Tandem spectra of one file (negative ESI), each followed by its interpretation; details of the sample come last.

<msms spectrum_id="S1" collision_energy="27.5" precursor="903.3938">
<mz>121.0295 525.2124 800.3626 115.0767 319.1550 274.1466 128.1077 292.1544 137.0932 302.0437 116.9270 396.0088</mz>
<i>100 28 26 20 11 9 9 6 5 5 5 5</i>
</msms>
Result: Fragments with one fitting formula: 128.1077 C7H14NO-, 115.0767 C6H11O2-. No formula scored well. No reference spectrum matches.

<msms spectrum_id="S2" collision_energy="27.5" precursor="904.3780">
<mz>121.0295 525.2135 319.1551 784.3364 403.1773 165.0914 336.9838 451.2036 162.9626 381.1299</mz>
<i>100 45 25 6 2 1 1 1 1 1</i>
<ann>"C7H5O2-" "C29H33O9-" "C18H23O5-" "C44H50NO12-" "" "" "" "" "" ""</ann>
</msms>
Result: [M+HCOO]- of C47H57NO14; a weak lead is C=CCCCCC(=O)NC(c1ccccc1)C(O)C(=O)OC1CC2(O)C(OC(=O)c3ccccc3)C3C4(OC(C)=O)COC4CC(O)C3(C)C(=O)C(OC(C)=O)C(=C1C)C2(C)C or something close to it. Class: Prenol lipids.

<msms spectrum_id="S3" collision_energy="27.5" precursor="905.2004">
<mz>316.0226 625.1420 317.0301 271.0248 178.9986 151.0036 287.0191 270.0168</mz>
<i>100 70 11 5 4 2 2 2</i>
<ann>"C15H8O8-•" "C27H29O17-" "C15H9O8-" "" "" "" "" ""</ann>
</msms>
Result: Ion formula probably C40H41O24-.

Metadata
Source given for the study: Taxus wallichiana var. chinensis
Mass spectrometer: Q Exactive
Study: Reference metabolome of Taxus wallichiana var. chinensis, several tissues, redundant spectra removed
